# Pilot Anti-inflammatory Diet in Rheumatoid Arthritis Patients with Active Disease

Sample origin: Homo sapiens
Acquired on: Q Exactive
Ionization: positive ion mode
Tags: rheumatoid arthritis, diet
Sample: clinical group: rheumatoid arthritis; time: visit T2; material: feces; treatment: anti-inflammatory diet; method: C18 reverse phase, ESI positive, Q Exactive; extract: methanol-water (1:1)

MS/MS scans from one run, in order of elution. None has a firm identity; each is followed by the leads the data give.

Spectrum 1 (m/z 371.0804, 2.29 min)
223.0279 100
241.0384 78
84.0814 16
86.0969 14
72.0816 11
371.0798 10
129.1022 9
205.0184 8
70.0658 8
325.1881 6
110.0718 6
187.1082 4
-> Reads as metal adduct ion. Confidence 0.79.

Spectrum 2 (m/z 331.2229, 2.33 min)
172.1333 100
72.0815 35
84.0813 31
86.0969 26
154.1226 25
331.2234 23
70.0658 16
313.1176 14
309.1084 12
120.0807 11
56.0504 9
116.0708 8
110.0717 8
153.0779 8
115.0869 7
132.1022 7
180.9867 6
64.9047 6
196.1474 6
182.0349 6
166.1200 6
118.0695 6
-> Best ion formula, uncertain: C16H31N2O5+. Another ion of the same compound would help confirm this. Confidence 0.56.
Peaks: 56.0504: C3H6N+ | 70.0658: C4H8N+ | 72.0815: C4H10N+ | 84.0813: C5H10N+ | 86.0969: C5H12N+ | 115.0869: C5H11N2O+ | 116.0708: C5H10NO2+ | 120.0807: C8H10N+ | 132.1022: C6H14NO2+ loss of C10H17NO3 | 154.1226: C9H16NO+ loss of C7H15NO4 | 172.1333: C9H18NO2+ loss of C7H13NO3 | 331.2234: precursor

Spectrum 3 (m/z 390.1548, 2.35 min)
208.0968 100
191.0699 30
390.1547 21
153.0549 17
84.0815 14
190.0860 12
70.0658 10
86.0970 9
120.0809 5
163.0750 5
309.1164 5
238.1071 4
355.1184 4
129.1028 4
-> Best ion formula, uncertain: C20H24NO7+. Confidence 0.81.
Peaks: 70.0658: C4H8N+ | 84.0815: C5H10N+ | 86.0970: C5H12N+ | 120.0809: C8H10N+ | 153.0549: C8H9O3+ | 163.0750: C10H11O2+ | 190.0860: C11H12NO2+ | 191.0699: C11H11O3+ loss of C9H13NO4 | 208.0968: C11H14NO3+ loss of C9H10O4 | 238.1071: C12H16NO4+ loss of C8H8O3 | 355.1184: C20H19O6+ loss of H2O + NH3 | 390.1547: precursor

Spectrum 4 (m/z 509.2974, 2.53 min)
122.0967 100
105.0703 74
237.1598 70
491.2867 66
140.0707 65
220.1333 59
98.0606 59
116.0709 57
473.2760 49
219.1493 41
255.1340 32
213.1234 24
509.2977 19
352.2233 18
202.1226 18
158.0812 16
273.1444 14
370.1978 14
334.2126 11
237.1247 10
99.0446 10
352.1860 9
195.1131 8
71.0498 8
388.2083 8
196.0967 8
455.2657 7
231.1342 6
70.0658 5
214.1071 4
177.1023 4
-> Best ion formula, uncertain: C25H41N4O7+. Another ion of the same compound would help confirm this. Confidence 0.50.
Peaks: 70.0658: C4H8N+ | 71.0498: C4H7O+ | 98.0606: C5H8NO+ | 99.0446: C5H7O2+ | 105.0703: C8H9+ | 116.0709: C5H10NO2+ | 122.0967: C8H12N+ | 140.0707: C7H10NO2+ | 158.0812: C7H12NO3+ | 177.1023: C10H13N2O+ | 195.1131: C10H15N2O2+ | 196.0967: C10H14NO3+ | 202.1226: C13H16NO+ | 213.1234: C10H17N2O3+ | 214.1071: C10H16NO4+ | 219.1493: C13H19N2O+ | 220.1333: C13H18NO2+ | 231.1342: C10H19N2O4+ | 237.1247: C12H17N2O3+ | 237.1598: C13H21N2O2+ | 255.1340: C12H19N2O4+ | 273.1444: C12H21N2O5+ | 334.2126: C18H28N3O3+ loss of C7H13NO4 | 352.2233: C18H30N3O4+ loss of C7H11NO3 | 370.1978: C17H28N3O6+ loss of C8H13NO | 388.2083: C17H30N3O7+ loss of C8H11N | 455.2657: C25H35N4O4+ loss of 3 H2O | 473.2760: C25H37N4O5+ loss of 2 H2O | 491.2867: C25H39N4O6+ loss of H2O | 509.2977: precursor

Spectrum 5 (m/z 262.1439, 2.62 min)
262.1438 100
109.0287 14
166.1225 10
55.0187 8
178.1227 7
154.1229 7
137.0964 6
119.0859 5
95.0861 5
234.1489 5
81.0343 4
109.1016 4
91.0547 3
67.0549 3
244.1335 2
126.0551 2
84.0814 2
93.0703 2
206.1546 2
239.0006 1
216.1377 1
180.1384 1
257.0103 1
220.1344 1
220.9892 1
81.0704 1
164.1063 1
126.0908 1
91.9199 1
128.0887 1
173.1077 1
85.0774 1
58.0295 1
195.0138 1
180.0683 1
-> Ion C15H20NO3+, likely [M+H]+ of C15H19NO3; structure open. Confidence 0.82.
Peaks: 55.0187: C3H3O+ | 58.0295: C2H4NO+ | 67.0549: C5H7+ loss of C10H13NO3 | 81.0343: C5H5O+ loss of C10H15NO2 | 81.0704: C6H9+ loss of C9H11NO3 | 84.0814: C5H10N+ loss of C10H10O3 | 91.0547: C7H7+ loss of C8H13NO3 | 93.0703: C7H9+ loss of C8H11NO3 | 95.0861: C7H11+ loss of C8H9NO3 | 109.0287: C6H5O2+ loss of C9H15NO | 109.1016: C8H13+ loss of C7H7NO3 | 119.0859: C9H11+ loss of C6H9NO3 | 126.0551: C6H8NO2+ loss of C9H12O | 126.0908: C7H12NO+ loss of C8H8O2 | 137.0964: C9H13O+ loss of C6H7NO2 | 154.1229: C9H16NO+ loss of C6H4O2 | 166.1225: C10H16NO+ loss of C5H4O2 | 178.1227: C11H16NO+ loss of C4H4O2 | 180.1384: C11H18NO+ loss of C4H2O2 | 206.1546: C13H20NO+ loss of C2O2 | 220.1344: C13H18NO2+ loss of C2H2O | 234.1489: C14H20NO2+ loss of CO | 244.1335: C15H18NO2+ loss of H2O | 262.1438: precursor

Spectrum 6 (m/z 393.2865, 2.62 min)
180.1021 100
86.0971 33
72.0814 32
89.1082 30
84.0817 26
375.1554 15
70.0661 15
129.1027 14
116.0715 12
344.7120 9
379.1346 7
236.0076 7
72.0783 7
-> Ranked ion formulas (unconfirmed): C21H37N4O3+ 0.14. Small ions: 129.1027 C6H13N2O+, 86.0971 C5H12N+, 72.0814 C4H10N+.

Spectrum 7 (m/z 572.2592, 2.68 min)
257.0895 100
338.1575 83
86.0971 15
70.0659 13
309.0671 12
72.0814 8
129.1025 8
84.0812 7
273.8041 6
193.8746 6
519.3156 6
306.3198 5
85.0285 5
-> Small ions: 129.1025 C6H13N2O+, 86.0971 C5H12N+, 85.0285 C4H5O2+, 84.0812 C5H10N+, 72.0814 C4H10N+.

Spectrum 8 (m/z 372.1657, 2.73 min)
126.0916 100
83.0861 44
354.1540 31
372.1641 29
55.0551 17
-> Small ions: 126.0916 C7H12NO+, 83.0861 C6H11+.

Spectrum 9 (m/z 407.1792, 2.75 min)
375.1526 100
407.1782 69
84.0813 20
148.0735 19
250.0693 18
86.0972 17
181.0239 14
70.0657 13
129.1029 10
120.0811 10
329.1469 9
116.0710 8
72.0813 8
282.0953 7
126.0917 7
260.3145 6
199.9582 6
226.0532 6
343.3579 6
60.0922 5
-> Ranked ion formulas (unconfirmed): C18H28N2NaO7+ 0.22. Precursor loses CH4O to 375.1526. Small ions: 129.1029 C6H13N2O+, 126.0917 C7H12NO+, 120.0811 C8H10N+, 116.0710 C5H10NO2+, 86.0972 C5H12N+, 84.0813 C5H10N+, 72.0813 C4H10N+, 70.0657 C4H8N+.

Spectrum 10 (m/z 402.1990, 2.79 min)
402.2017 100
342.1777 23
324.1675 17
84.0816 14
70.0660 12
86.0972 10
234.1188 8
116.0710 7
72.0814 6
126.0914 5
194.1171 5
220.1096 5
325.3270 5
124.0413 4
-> Best ion formula, uncertain: C22H26F2N3O2+. Confidence 0.56.
Chance of each structure for C22H25F2N3O2 [M+H]+: CN(C)C1CCN(CCCOc2c(F)cc(-c3ccc(C#N)cc3O)cc2F)C1 (in silico) 7% | CN(C)C1CCN(CC(O)COc2c(F)cc(-c3ccc(C#N)cc3)cc2F)C1 (in silico) 3% | CN(C)C1CCN(CCCOc2c(F)cc(-c3ccc(C#N)cc3)c(O)c2F)C1 (in silico) 3% | none of these 87%
Peaks: 70.0660: C4H8N+ | 72.0814: C4H10N+ | 84.0816: C5H10N+ | 86.0972: C5H12N+ | 116.0710: C5H10NO2+ | 126.0914: C7H12NO+ | 194.1171: C11H16NO2+ | 220.1096: C11H14N3O2+ loss of C11H12F2 | 342.1777: C20H22F2N3+ loss of C2H4O2 | 402.2017: precursor

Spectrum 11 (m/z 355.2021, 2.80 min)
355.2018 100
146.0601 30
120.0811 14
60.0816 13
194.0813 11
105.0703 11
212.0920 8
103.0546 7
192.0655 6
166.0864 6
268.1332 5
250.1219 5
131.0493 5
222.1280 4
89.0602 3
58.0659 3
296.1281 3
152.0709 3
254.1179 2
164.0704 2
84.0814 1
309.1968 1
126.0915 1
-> Ion C21H27N2O3+, likely [M]+ of C21H27N2O3; structure open. Likely class: Carboxylic acids and derivatives. Confidence 0.90.
Chance of each structure for C21H27N2O3 [M]+: C[N+](C)(C)C(Cc1ccccc1)C(=O)NC(Cc1ccccc1)C(=O)O (in silico) 22% | none of these 78%
Peaks: 58.0659: C3H8N+ | 60.0816: C3H10N+ | 84.0814: C5H10N+ | 103.0546: C8H7+ | 105.0703: C8H9+ | 120.0811: C8H10N+ | 126.0915: C7H12NO+ | 131.0493: C9H7O+ | 146.0601: C9H8NO+ | 152.0709: C8H10NO2+ | 164.0704: C9H10NO2+ loss of C12H17NO | 166.0864: C9H12NO2+ loss of C12H15NO | 192.0655: C10H10NO3+ loss of C11H17N | 194.0813: C10H12NO3+ loss of C11H15N | 222.1280: C16H16N+ loss of C5H11NO3 | 254.1179: C16H16NO2+ loss of C5H11NO | 268.1332: C17H18NO2+ loss of C4H9NO | 296.1281: C18H18NO3+ loss of C3H9N | 309.1968: C20H25N2O+ loss of CH2O2 | 355.2018: precursor

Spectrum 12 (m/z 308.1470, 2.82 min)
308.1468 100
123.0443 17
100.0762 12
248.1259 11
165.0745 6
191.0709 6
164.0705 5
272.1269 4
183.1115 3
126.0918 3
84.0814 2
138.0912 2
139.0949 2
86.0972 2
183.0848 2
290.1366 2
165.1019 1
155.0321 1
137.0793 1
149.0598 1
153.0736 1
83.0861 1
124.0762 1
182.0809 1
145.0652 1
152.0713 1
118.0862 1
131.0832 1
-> Ranked ion formulas (unconfirmed): C14H23NNaO5+ 0.10. Precursor loses H2O to 290.1366, 2 H2O to 272.1269, C2H4O2 to 248.1259. Small ions: 138.0912 C8H12NO+, 126.0918 C7H12NO+, 124.0762 C7H10NO+, 123.0443 C7H7O2+, 100.0762 C5H10NO+, 86.0972 C5H12N+, 84.0814 C5H10N+, 83.0861 C6H11+.

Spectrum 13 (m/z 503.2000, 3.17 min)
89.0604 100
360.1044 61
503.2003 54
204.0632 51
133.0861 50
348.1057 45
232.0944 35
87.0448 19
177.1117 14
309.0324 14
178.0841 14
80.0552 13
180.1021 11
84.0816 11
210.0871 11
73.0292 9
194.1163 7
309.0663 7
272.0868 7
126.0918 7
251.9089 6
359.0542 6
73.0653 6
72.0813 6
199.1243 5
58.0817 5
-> Small ions: 133.0861 C6H13O3+, 126.0918 C7H12NO+, 89.0604 C4H9O2+, 87.0448 C4H7O2+, 73.0653 C4H9O+, 73.0292 C3H5O2+, 72.0813 C4H10N+.

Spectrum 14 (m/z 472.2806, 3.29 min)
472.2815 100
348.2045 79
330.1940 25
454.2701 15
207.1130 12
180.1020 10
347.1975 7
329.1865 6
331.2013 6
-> Best ion formula, uncertain: C26H38N3O5+. Another ion of the same compound would help confirm this. Confidence 0.50.
Peaks: 180.1020: C10H14NO2+ | 207.1130: C11H15N2O2+ | 329.1865: C19H25N2O3+ loss of C7H13NO2 | 330.1940: C19H26N2O3+• | 331.2013: C19H27N2O3+ loss of C7H11NO2 | 347.1975: C19H27N2O4+ loss of C7H11NO | 348.2045: C19H28N2O4+• | 454.2701: C26H36N3O4+ loss of H2O | 472.2815: precursor

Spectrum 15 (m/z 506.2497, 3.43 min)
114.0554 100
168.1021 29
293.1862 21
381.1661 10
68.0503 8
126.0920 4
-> Ranked ion formulas (unconfirmed): C25H36N3O8+ 0.75. If right, neutral C25H35N3O8, [M+H]+. Assuming C25H36N3O8+: peaks explained: 381.1661 C18H25N2O7+, 293.1862 C16H25N2O3+, 168.1021 C9H14NO2+, 126.0920 C7H12NO+, 114.0554 C5H8NO2+, 68.0503 C4H6N+.
